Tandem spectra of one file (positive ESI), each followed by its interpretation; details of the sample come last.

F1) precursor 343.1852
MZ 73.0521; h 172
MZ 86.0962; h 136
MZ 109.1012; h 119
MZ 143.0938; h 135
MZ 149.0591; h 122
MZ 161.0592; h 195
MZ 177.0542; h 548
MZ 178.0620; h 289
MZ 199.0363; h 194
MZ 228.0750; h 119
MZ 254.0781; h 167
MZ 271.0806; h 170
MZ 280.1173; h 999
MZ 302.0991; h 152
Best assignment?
Likely calcium adduct ion: CaC10H31N4O6+. Eluted at 2.8 min.

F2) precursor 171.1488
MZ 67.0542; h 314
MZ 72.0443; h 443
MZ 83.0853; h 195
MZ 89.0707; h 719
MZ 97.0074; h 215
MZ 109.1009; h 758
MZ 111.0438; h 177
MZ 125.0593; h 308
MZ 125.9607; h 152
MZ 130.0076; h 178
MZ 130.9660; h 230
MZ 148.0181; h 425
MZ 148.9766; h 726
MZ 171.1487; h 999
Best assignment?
Tentatively 3-Cyclohexyl-1,1-dimethylurea, CN(C)C(=O)NC1CCCCC1 or a related isomer (C9H18N2O, [M+H]+). Eluted at 2.9 min.
Peak formulas, by exact mass: 67.0542 C5H7+ loss of C4H12N2O | 72.0443 C3H6NO+ loss of C6H13N | 83.0853 C6H11+ loss of C3H8N2O | 89.0707 C3H9N2O+ loss of C6H10 | 109.1009 C8H13+ loss of CH6N2O | 171.1487 C9H19N2O+ precursor
Chance of each structure for C9H18N2O [M+H]+: 3-Cyclohexyl-1,1-dimethylurea, CN(C)C(=O)NC1CCCCC1, p=0.47 | something else, p=0.53

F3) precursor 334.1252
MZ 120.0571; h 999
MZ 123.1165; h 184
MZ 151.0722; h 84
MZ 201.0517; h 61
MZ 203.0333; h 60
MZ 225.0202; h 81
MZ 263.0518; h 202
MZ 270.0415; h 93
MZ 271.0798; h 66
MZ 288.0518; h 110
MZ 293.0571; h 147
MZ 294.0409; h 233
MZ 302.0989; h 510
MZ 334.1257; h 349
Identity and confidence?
Ion C15H21NNaO6+, likely [M+Na]+ of C15H21NO6; structure open. Eluted at 3.0 min.
Peak formulas, by exact mass: 120.0571 C8H8O+• | 123.1165 C9H15+ | 151.0722 C7H12NaO2+ loss of C8H9NO4 | 201.0517 C10H10NaO3+ loss of C5H11NO3 | 263.0518 C11H12NaO6+ loss of C4H9N | 302.0989 C14H17NNaO5+ loss of CH4O | 334.1257 C15H21NNaO6+ precursor
Chance of each structure for C15H21NO6 [M+Na]+: Spirostaphylotrichin X, CCC=C1C=CC(=O)C(O)C12C(=O)N(OC)C(C)(OC)C2O, p=0.31 | COCOc1cc(O)c(C(=O)C=CN(C)C)c(OCOC)c1, p=0.05 | something else, p=0.64

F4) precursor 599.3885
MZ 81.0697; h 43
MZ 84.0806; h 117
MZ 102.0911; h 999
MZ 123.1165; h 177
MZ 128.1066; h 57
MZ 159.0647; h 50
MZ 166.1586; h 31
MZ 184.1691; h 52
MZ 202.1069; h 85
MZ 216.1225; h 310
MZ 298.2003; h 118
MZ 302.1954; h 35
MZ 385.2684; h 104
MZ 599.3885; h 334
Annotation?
Ranked ion formulas (unconfirmed): C31H55N2O9+, score 0.65. If C31H55N2O9+: peaks explained: 385.2684 C20H37N2O5+, 298.2003 C16H28NO4+, 216.1225 C10H18NO4+, 202.1069 C9H16NO4+, 184.1691 C11H22NO+, 159.0647 C7H11O4+, 128.1066 C7H14NO+, 123.1165 C9H15+, 102.0911 C5H12NO+, 84.0806 C5H10N+, 81.0697 C6H9+. Eluted at 3.0 min.

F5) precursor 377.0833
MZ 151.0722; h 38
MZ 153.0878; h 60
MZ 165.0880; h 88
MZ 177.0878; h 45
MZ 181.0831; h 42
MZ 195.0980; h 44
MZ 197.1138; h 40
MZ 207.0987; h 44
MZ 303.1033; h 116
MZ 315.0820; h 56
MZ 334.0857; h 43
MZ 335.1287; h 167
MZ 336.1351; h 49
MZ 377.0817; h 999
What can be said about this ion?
Unassigned. Eluted at 3.0 min.

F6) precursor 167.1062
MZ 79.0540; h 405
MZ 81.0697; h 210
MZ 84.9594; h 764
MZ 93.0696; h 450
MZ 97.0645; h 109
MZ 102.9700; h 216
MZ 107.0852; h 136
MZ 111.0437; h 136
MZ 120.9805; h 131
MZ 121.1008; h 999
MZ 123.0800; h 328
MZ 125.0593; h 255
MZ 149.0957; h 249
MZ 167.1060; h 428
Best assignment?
Ion C10H15O2+, likely [M+H]+ of C10H14O2; structure open. Eluted at 3.0 min.
Peak formulas, by exact mass: 79.0540 C6H7+ loss of C4H8O2 | 81.0697 C6H9+ loss of C4H6O2 | 93.0696 C7H9+ loss of C3H6O2 | 97.0645 C6H9O+ loss of C4H6O | 107.0852 C8H11+ loss of C2H4O2 | 111.0437 C6H7O2+ loss of C4H8 | 123.0800 C8H11O+ loss of C2H4O | 125.0593 C7H9O2+ loss of C3H6 | 149.0957 C10H13O+ loss of H2O | 167.1060 C10H15O2+ precursor
Chance of each structure for C10H14O2 [M+H]+: Perillic acid, C=C(C)C1CC=C(C(=O)O)CC1, p=0.20 | myrtenic acid, CC1(C)C2CC=C(C(=O)O)C1C2, p=0.06 | something else, p=0.74

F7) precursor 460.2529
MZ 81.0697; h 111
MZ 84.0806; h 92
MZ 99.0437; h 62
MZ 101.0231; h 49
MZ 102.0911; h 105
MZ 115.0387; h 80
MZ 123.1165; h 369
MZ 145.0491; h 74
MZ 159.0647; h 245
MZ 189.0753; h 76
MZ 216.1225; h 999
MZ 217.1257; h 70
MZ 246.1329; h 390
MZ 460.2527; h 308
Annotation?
Ion formula probably C22H38NO9+. Eluted at 3.0 min.
Peak formulas, by exact mass: 81.0697 C6H9+ | 84.0806 C5H10N+ | 99.0437 C5H7O2+ | 101.0231 C4H5O3+ | 102.0911 C5H12NO+ | 115.0387 C5H7O3+ | 123.1165 C9H15+ | 145.0491 C6H9O4+ | 159.0647 C7H11O4+ | 189.0753 C8H13O5+ | 216.1225 C10H18NO4+ | 246.1329 C11H20NO5+ | 460.2527 C22H38NO9+ precursor

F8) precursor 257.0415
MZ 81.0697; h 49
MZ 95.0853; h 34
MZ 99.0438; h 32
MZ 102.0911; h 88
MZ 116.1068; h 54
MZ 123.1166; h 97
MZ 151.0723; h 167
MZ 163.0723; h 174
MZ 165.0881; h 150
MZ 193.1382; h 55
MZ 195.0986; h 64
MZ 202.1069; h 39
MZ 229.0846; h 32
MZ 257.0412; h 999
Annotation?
By mass alone: 99.0438 C5H7O2+. Eluted at 3.0 min.

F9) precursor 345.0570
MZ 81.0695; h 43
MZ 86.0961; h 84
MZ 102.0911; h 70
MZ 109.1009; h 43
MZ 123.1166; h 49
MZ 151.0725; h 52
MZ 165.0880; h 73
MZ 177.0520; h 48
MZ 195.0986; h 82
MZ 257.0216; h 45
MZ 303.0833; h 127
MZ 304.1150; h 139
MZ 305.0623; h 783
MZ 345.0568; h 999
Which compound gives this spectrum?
By mass alone: 123.1166 C9H15+, 109.1009 C8H13+, 102.0911 C5H12NO+, 86.0961 C5H12N+, 81.0695 C6H9+. Eluted at 3.0 min.

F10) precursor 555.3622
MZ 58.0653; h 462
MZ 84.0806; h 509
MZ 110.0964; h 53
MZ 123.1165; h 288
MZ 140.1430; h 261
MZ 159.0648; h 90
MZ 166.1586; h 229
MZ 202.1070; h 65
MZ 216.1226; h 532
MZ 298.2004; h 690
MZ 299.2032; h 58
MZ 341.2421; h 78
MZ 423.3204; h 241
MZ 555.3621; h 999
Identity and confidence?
Ion C29H51N2O8+, likely [M+H]+ of C29H50N2O8; structure open. Eluted at 3.0 min.
Peak formulas, by exact mass: 58.0653 C3H8N+ | 84.0806 C5H10N+ | 110.0964 C7H12N+ | 123.1165 C9H15+ | 140.1430 C9H18N+ | 159.0648 C7H11O4+ | 166.1586 C11H20N+ | 202.1070 C9H16NO4+ | 216.1226 C10H18NO4+ | 298.2004 C16H28NO4+ | 341.2421 C18H33N2O4+ | 423.3204 C24H43N2O4+ loss of C5H8O4 | 555.3621 C29H51N2O8+ precursor

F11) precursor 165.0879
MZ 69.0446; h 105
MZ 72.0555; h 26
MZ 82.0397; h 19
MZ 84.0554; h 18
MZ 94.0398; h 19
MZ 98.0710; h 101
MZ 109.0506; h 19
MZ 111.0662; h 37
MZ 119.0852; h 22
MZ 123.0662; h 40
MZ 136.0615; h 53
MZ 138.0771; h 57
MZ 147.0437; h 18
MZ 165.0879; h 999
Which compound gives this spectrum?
Ion C6H9N6+, likely [M+H]+ of C6H8N6; structure open. Eluted at 3.1 min.
Peak formulas, by exact mass: 69.0446 C3H5N2+ loss of C3H4N4 | 82.0397 C3H4N3+ loss of C3H5N3 | 84.0554 C3H6N3+ loss of C3H3N3 | 94.0398 C4H4N3+ loss of C2H5N3 | 98.0710 C4H8N3+ loss of C2HN3 | 109.0506 C4H5N4+ loss of C2H4N2 | 111.0662 C4H7N4+ loss of C2H2N2 | 123.0662 C5H7N4+ loss of CH2N2 | 136.0615 C5H6N5+ loss of CH3N | 138.0771 C5H8N5+ loss of HCN | 165.0879 C6H9N6+ precursor

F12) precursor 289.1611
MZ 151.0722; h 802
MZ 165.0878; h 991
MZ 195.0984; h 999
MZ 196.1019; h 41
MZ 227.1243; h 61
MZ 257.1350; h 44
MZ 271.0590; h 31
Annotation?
Tentatively COCN(CO)c1nc(N)nc(N(COC)COC)n1 (C10H20N6O4, [M+H]+). Class: Organooxygen compounds. Eluted at 3.1 min.
Peak formulas, by exact mass: 195.0984 C7H11N6O+ loss of C3H10O3 | 227.1243 C8H15N6O2+ loss of C2H6O2 | 257.1350 C9H17N6O3+ loss of CH4O
Chance of each structure for C10H20N6O4 [M+H]+: COCN(CO)c1nc(N)nc(N(COC)COC)n1, p=0.50 | COCNc1nc(NCOC)nc(N(CO)COC)n1, p=0.13 | something else, p=0.37

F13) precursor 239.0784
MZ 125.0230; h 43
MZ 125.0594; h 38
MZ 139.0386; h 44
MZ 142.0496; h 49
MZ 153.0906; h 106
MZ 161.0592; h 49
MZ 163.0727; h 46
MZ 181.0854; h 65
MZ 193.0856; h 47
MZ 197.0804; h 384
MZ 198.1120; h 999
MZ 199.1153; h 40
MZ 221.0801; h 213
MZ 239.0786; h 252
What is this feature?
Ion formula probably C12H12N2NaO2+. Another ion of the same compound would help confirm this. Some main peaks are unassigned, so the spectrum may be mixed. Eluted at 3.1 min.

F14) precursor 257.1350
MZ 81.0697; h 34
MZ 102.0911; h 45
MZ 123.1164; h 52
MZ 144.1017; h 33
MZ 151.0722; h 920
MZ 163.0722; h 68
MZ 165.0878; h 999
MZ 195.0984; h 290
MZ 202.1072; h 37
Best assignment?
Not annotated. Eluted at 3.1 min.

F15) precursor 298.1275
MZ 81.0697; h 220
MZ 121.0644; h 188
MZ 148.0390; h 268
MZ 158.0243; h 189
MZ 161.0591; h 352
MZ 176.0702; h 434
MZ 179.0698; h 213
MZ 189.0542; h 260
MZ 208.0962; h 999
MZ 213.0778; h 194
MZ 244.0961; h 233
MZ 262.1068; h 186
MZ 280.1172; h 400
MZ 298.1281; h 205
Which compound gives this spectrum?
Tentatively Triticone E, CCC=C1C=CC(=O)C(O)C12C(=O)N(OC)C(C)(O)C2O (C14H19NO6, [M+H]+). Eluted at 3.1 min.
Peak formulas, by exact mass: 81.0697 C6H9+ | 121.0644 C8H9O+ loss of C6H11NO5 | 148.0390 C8H6NO2+ loss of C6H14O4 | 161.0591 C10H9O2+ loss of C4H11NO4 | 176.0702 C10H10NO2+ loss of C4H10O4 | 179.0698 C10H11O3+ loss of C4H9NO3 | 189.0542 C11H9O3+ loss of C3H11NO3 | 208.0962 C11H14NO3+ loss of C3H6O3 | 213.0778 C13H11NO2+• | 244.0961 C14H14NO3+ loss of 3 H2O | 262.1068 C14H16NO4+ loss of 2 H2O | 280.1172 C14H18NO5+ loss of H2O | 298.1281 C14H20NO6+ precursor
Chance of each structure for C14H19NO6 [M+H]+: Triticone E, CCC=C1C=CC(=O)C(O)C12C(=O)N(OC)C(C)(O)C2O, p=0.65 | something else, p=0.35

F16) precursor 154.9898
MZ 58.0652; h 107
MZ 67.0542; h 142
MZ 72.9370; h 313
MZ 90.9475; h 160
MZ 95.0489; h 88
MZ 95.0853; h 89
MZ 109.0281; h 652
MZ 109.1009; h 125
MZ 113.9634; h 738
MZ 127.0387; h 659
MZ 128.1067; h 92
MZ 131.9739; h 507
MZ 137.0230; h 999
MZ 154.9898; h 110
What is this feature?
Likely iron adduct ion: FeC4H7N2O+. Eluted at 3.1 min.

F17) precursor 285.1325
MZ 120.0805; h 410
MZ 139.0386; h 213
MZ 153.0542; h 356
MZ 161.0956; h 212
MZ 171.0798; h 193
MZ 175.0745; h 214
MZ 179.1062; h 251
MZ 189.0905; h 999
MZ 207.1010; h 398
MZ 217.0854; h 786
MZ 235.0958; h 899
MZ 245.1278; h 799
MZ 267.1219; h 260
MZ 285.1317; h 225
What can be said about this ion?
Neutral losses: H2O to 267.1219. By mass alone: 153.0542 C8H9O3+, 139.0386 C7H7O3+, 120.0805 C8H10N+. Possible markers: 120.0805 (phenylalanine immonium). Eluted at 3.1 min.

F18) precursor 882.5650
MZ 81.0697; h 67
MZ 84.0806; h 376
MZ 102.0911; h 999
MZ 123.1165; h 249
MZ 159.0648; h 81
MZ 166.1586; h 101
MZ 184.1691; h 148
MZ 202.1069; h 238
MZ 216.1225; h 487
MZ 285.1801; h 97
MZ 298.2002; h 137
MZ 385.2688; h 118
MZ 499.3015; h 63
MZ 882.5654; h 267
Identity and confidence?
By mass alone: 166.1586 C11H20N+, 159.0648 C7H11O4+, 123.1165 C9H15+, 102.0911 C5H12NO+, 84.0806 C5H10N+, 81.0697 C6H9+. Possible markers: 84.0806 (lysine or pipecolate immonium). Eluted at 3.1 min.

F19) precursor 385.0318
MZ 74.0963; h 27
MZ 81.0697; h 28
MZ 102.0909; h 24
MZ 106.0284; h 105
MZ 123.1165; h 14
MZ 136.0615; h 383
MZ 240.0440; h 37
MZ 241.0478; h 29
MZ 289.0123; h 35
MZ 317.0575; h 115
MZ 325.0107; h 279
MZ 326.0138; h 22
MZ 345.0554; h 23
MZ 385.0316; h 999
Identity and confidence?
Ion formula probably C14H16Cl2N2NaO5+. Another ion of the same compound would help confirm this. Eluted at 3.2 min.

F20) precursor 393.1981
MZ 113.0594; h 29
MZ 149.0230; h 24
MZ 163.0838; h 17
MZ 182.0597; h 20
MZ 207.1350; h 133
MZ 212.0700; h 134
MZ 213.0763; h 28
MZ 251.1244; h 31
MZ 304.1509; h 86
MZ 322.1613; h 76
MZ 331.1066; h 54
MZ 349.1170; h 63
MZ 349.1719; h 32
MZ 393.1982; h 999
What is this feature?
Ion formula probably C18H30N2NaO6+. Eluted at 3.2 min.
Peak formulas, by exact mass: 113.0594 C6H9O2+ | 149.0230 C8H5O3+ | 163.0838 C7H12N2NaO+ | 182.0597 C12H8NO+ | 207.1350 C11H20NaO2+ loss of C7H10N2O4 | 212.0700 C13H10NO2+ loss of C5H20NNaO4 | 251.1244 C12H20NaO4+ loss of C6H10N2O2 | 304.1509 C15H23NNaO4+ loss of C3H7NO2 | 322.1613 C15H25NNaO5+ loss of C3H5NO | 349.1719 C16H26N2NaO5+ loss of C2H4O | 393.1982 C18H30N2NaO6+ precursor

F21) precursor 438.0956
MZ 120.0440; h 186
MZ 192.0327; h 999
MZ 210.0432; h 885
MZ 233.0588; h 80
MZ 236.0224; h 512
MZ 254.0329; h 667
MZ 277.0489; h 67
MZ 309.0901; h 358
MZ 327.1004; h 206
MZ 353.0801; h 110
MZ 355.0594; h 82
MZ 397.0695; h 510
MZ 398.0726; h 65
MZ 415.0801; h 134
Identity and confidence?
Likely calcium adduct ion: CaC14H26N2O9S+. Eluted at 3.2 min.

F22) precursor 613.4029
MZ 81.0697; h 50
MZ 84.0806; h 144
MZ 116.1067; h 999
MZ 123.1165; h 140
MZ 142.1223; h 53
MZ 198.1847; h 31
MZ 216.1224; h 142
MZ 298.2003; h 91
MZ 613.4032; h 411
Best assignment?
Ion formula probably C32H57N2O9+. Eluted at 3.2 min.
Peak formulas, by exact mass: 81.0697 C6H9+ | 84.0806 C5H10N+ | 116.1067 C6H14NO+ | 123.1165 C9H15+ | 142.1223 C8H16NO+ | 216.1224 C10H18NO4+ | 298.2003 C16H28NO4+ | 613.4032 C32H57N2O9+ precursor

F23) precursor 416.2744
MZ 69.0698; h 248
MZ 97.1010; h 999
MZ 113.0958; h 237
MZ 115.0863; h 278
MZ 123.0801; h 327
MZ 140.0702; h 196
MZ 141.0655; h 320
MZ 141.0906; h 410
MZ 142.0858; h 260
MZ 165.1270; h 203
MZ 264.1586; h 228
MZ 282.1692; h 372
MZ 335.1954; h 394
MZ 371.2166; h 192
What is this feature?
Neutral losses: C2H7N to 371.2166. Ranked ion formulas (unconfirmed): C20H38N3O6+, score 0.58. If right, neutral C20H37N3O6, [M+H]+. If C20H38N3O6+: fragment formulas: 371.2166 C18H31N2O6+, 335.1954 C18H27N2O4+, 282.1692 C15H24NO4+, 165.1270 C11H17O+, 142.0858 C7H12NO2+, 141.0906 C8H13O2+, 141.0655 C6H9N2O2+, 140.0702 C7H10NO2+, 123.0801 C8H11O+, 115.0863 C5H11N2O+, 113.0958 C7H13O+, 97.1010 C7H13+, 69.0698 C5H9+. Eluted at 3.2 min.

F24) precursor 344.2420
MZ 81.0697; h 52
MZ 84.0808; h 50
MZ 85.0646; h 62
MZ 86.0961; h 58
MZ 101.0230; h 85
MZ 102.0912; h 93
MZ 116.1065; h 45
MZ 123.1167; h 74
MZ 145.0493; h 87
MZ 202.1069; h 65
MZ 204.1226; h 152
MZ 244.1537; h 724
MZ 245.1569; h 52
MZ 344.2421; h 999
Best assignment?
Ion C18H34NO5+, likely [M+H]+ of C18H33NO5; structure open. Eluted at 3.2 min.
Peak formulas, by exact mass: 81.0697 C6H9+ | 84.0808 C5H10N+ | 85.0646 C5H9O+ | 86.0961 C5H12N+ | 101.0230 C4H5O3+ | 102.0912 C5H12NO+ | 116.1065 C6H14NO+ | 123.1167 C9H15+ | 145.0493 C6H9O4+ loss of C12H25NO | 202.1069 C9H16NO4+ loss of C9H18O | 204.1226 C9H18NO4+ loss of C9H16O | 244.1537 C12H22NO4+ loss of C6H12O | 344.2421 C18H34NO5+ precursor

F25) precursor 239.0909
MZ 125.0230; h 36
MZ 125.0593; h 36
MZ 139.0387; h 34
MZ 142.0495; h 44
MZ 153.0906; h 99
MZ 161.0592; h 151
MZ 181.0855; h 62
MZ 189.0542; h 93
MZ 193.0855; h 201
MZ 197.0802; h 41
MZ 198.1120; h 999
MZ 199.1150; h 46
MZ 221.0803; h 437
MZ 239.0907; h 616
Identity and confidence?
Ion C12H15O5+, likely [M+H]+ of C12H14O5; structure open. Eluted at 3.2 min.

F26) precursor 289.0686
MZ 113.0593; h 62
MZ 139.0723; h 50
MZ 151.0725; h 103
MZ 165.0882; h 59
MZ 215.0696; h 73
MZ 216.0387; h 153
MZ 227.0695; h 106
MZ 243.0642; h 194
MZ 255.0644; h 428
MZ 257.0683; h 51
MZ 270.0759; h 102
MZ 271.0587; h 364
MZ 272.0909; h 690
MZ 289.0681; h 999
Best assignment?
Ion formula probably C15H13O6+. This scan alone may not settle the call. Eluted at 3.2 min.

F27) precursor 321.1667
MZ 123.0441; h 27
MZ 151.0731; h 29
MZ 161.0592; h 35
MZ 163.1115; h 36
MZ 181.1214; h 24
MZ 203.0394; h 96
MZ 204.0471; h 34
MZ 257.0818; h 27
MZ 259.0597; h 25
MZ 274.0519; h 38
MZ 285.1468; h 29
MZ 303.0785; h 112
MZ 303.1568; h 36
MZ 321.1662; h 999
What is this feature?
Ion formula probably C16H26NaO5+. This scan alone may not settle the call. Eluted at 3.2 min.

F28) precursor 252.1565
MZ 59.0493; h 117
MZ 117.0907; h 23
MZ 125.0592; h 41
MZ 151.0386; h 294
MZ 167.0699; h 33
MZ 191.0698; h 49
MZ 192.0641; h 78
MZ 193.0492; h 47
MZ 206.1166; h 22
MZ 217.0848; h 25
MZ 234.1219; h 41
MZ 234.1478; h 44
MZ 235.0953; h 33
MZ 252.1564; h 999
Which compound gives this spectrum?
Ion formula probably C12H23NNaO3+. This scan alone may not settle the call. Eluted at 3.3 min.

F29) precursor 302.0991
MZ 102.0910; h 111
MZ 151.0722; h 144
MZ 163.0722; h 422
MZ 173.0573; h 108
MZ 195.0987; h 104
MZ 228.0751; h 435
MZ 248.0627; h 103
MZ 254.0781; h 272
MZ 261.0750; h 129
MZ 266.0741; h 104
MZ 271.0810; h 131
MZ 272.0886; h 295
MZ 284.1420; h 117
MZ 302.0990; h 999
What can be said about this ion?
Ion C14H17NNaO5+, likely [M+Na]+ of C14H17NO5; structure open. Eluted at 3.3 min.
Peak formulas, by exact mass: 102.0910 C5H12NO+ | 151.0722 C7H12NaO2+ loss of C7H5NO3 | 163.0722 C8H12NaO2+ loss of C6H5NO3 | 173.0573 C9H10NaO2+ loss of C5H7NO3 | 228.0751 C12H13NaO3+• | 254.0781 C13H13NNaO3+ loss of CH4O2 | 261.0750 C14H13O5+ loss of H4NNa | 271.0810 C13H14NNaO4+• | 272.0886 C13H15NNaO4+ loss of CH2O | 302.0990 C14H17NNaO5+ precursor
Chance of each structure for C14H17NO5 [M+Na]+: C=C1C(O)C2(C(=O)N1OC)C(=CCC)C=CC(=O)C2O, p=0.27 | C=C1C2OC3CC(=O)C(O)C2(C(=O)N1OC)C3C=CC, p=0.06 | C=C1C2OC3(O)CC4OC3C2(C(=O)N1OC)C4C=CC, p=0.05 | something else, p=0.62

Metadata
Organism: Alternaria
Acquired on: Q Exactive
Time: 3 weeks
Extract: ethyl acetate
Material: fungal culture extract
Method: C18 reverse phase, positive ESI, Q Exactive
Project: Chemical and Genetic Fungal Diversity
MassIVE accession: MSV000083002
